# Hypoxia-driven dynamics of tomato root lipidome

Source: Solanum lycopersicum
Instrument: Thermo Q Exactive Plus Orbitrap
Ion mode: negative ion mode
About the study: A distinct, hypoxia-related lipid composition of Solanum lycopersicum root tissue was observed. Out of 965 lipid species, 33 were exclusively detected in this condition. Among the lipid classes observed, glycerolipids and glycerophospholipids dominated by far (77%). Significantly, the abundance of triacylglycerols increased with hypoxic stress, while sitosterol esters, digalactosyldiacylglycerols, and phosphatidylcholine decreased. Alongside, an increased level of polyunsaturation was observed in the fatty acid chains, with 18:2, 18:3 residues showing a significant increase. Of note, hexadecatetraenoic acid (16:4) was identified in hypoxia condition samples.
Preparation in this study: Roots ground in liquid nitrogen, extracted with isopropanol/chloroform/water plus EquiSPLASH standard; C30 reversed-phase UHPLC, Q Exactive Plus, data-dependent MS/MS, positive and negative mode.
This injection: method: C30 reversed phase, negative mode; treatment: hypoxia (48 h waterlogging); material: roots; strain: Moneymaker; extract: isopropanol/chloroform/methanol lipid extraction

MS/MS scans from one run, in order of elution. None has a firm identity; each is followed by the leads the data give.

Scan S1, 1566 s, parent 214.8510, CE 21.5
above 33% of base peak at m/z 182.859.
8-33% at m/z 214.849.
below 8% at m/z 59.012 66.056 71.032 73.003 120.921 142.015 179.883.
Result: Reads as inorganic or metal-containing ion. This scan alone may not settle the call. The spectrum may be mixed.

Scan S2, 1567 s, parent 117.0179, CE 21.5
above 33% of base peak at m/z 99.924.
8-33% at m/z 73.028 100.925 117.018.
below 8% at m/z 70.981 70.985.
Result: Reads as inorganic or metal-containing ion. This scan alone may not settle the call. The spectrum may be mixed.

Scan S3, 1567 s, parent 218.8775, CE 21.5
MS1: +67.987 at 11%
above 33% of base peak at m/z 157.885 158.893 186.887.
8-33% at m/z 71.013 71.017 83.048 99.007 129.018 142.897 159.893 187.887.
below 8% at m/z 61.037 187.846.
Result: Reads as inorganic or metal-containing ion.

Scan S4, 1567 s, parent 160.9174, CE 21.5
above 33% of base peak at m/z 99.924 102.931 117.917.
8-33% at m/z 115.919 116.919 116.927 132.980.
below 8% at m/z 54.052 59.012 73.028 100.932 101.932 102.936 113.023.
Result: Reads as inorganic or metal-containing ion. The spectrum may be mixed.

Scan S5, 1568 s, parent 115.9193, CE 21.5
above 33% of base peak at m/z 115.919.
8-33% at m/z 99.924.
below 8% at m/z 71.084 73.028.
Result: Reads as inorganic or metal-containing ion. This scan alone may not settle the call.

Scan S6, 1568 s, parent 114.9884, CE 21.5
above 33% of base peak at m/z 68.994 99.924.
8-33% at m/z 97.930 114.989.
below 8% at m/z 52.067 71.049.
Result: Reads as inorganic or metal-containing ion. This scan alone may not settle the call. The spectrum may be mixed.

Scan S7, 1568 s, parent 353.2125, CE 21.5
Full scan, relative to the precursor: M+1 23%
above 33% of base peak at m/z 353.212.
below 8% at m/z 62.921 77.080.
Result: Tentative composition C23H29O3-. This scan alone may not settle the call.

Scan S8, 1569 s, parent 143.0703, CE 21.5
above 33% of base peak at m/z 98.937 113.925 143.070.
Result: Reads as inorganic or metal-containing ion. This scan alone may not settle the call. The spectrum may be mixed.
